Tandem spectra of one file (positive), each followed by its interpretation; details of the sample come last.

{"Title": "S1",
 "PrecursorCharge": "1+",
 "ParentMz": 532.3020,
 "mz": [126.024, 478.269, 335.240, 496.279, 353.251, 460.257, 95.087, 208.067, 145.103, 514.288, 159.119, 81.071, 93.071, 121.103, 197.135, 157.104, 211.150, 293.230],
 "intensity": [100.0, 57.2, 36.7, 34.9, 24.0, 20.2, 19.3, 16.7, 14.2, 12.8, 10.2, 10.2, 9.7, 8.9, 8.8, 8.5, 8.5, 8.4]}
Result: Losses from the precursor: 2 H2O to 496.279, 3 H2O to 478.269. Small ions: 81.071 C6H9+. No formula scored well. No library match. Elutes at 283 s.

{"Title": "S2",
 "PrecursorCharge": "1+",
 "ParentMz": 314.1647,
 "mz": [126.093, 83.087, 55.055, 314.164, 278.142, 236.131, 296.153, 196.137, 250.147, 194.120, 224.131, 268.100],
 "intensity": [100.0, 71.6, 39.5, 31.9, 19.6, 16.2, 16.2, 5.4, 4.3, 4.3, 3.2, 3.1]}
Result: Losses from the precursor: H2O to 296.153, 2 H2O to 278.142. Small ions: 83.087 C6H11+, 55.055 C4H7+. No formula scored well. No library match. Elutes at 284 s.

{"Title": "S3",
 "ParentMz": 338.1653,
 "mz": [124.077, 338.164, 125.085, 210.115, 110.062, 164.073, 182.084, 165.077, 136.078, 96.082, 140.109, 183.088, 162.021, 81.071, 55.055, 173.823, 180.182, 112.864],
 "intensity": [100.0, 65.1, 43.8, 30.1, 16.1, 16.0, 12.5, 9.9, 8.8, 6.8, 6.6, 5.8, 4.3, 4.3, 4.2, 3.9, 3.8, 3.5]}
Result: Best ion formula, uncertain: C14H28NO6S+. This scan alone may not settle the call. Much of the strong signal is not assigned to this ion. Elutes at 285 s.

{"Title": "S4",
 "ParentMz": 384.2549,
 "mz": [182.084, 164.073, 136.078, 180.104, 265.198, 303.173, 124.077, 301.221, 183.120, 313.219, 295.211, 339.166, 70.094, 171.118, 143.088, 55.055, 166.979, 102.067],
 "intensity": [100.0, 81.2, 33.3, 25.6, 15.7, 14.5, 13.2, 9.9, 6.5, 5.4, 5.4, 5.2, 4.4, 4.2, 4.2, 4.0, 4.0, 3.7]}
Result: Formula candidates: C21H38NO3S+ (82% of fragment height). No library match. Elutes at 285 s.

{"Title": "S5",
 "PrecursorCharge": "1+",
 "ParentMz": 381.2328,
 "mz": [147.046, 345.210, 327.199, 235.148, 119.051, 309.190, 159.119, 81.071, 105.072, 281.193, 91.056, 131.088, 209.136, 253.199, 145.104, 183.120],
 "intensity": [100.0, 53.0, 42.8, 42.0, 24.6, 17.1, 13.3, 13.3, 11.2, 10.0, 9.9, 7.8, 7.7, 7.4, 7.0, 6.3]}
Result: Losses from the precursor: 2 H2O to 345.210, 3 H2O to 327.199. No formula scored well. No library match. Elutes at 285 s.

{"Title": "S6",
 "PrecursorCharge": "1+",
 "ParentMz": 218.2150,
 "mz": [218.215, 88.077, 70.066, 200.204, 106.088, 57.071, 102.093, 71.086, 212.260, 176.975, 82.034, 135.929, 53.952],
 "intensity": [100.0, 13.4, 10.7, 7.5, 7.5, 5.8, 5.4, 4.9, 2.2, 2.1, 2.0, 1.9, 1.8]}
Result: Losses from the precursor: H2O to 200.204. No formula scored well. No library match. Elutes at 286 s.

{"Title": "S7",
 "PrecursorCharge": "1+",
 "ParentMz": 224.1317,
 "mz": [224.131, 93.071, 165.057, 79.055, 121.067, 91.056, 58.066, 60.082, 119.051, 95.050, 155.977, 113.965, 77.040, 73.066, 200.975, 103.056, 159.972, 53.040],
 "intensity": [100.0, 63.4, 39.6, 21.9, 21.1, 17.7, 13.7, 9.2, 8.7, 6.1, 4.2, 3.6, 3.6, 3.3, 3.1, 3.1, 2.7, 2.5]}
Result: Losses from the precursor: C3H9N to 165.057. Small ions: 73.066 C4H9O+, 60.082 C3H10N+, 58.066 C3H8N+. No formula scored well. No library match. Elutes at 286 s.

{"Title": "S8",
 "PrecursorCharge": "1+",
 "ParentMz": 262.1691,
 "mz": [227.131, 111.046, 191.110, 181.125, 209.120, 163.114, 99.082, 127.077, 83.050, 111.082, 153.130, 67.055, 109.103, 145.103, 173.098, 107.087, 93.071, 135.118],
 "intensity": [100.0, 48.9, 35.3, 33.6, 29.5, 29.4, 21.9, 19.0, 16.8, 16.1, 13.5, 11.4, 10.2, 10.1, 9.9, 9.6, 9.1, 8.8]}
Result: Losses from the precursor: H2O + NH3 to 227.131. Small ions: 83.050 C5H7O+, 67.055 C5H7+. No formula scored well. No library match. Elutes at 288 s.

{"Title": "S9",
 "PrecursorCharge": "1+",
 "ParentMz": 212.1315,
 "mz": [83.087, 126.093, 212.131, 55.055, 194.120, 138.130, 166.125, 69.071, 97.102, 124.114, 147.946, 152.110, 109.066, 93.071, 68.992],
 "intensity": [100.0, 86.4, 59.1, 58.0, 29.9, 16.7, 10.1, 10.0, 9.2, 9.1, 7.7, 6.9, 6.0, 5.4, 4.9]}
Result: Losses from the precursor: H2O to 194.120, CH2O2 to 166.125, C2H2O3 to 138.130. No formula scored well. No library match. Elutes at 289 s.

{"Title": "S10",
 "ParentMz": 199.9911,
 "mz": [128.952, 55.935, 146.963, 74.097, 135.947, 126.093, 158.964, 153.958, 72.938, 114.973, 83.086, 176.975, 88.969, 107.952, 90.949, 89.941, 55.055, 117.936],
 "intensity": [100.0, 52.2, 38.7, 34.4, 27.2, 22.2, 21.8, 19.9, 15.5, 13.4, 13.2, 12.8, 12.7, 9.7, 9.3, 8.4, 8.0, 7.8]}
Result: Reads as inorganic or metal-containing ion. Elutes at 289 s.

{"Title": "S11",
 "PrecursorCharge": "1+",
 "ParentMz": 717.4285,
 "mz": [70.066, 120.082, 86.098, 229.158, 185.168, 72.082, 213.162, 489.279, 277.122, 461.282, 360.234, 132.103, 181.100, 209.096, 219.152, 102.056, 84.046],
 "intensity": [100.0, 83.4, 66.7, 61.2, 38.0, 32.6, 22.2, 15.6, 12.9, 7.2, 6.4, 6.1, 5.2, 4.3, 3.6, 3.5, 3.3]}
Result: Small ions: 86.098 C5H12N+, 72.082 C4H10N+, 70.066 C4H8N+. Commonly read as 86.098 (leucine or isoleucine immonium), 70.066 (proline immonium), though other structures fit. No formula scored well. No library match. Elutes at 290 s.

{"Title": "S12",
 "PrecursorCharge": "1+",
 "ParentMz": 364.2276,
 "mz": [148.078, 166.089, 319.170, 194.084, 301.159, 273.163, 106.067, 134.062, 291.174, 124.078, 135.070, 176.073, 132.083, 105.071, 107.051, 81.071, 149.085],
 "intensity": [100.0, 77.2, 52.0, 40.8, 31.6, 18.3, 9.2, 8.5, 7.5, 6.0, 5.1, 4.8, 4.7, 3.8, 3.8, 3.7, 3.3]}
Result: Losses from the precursor: C2H7N to 319.170, C3H9NO2 to 273.163. No formula scored well. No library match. Elutes at 291 s.

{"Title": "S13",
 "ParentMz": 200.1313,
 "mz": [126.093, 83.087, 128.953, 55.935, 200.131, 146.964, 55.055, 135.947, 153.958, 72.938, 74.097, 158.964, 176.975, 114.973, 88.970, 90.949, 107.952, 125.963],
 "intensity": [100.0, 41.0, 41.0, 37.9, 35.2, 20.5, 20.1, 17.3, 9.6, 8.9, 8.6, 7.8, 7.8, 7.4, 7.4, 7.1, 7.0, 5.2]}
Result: No formula scored well. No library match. Elutes at 292 s.

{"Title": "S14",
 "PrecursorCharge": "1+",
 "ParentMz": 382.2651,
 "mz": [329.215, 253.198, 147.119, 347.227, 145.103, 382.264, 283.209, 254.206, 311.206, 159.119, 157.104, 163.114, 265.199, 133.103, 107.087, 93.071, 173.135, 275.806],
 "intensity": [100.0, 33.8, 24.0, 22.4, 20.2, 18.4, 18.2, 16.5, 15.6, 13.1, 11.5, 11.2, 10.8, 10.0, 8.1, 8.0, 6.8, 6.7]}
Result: Losses from the precursor: H2O + NH3 to 347.227. Small ions: 93.071 C7H9+. No formula scored well. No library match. Elutes at 292 s.

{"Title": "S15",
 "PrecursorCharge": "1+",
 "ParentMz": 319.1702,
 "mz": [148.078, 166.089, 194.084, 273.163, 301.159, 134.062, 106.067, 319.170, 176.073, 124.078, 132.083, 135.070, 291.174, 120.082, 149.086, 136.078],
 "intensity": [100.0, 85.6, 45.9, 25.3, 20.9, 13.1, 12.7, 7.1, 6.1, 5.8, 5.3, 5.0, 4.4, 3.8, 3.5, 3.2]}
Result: Losses from the precursor: H2O to 301.159, CH2O2 to 273.163. No formula scored well. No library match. Elutes at 293 s.

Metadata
Organism or sample type: Mus musculus
Mass spectrometer: Q Exactive
Data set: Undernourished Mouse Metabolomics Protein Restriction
